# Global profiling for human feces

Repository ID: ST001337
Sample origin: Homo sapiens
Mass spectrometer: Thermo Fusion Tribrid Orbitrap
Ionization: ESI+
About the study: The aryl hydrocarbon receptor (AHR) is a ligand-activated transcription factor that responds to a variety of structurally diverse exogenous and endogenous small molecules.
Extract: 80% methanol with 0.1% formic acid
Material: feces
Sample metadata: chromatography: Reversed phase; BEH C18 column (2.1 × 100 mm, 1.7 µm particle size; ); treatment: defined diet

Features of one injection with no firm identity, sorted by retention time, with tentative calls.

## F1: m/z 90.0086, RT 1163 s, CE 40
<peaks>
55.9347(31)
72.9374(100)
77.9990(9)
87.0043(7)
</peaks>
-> Likely inorganic or metal-containing ion. The spectrum may be mixed.

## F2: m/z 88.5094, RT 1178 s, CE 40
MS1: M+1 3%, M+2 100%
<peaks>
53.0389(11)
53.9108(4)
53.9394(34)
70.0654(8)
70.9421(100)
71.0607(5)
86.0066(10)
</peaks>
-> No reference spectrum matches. Formula: undetermined.

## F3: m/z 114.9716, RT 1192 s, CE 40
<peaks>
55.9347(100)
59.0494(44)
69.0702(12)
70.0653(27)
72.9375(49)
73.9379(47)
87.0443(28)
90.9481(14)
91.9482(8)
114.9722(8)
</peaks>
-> Likely inorganic or metal-containing ion. The spectrum may be mixed.
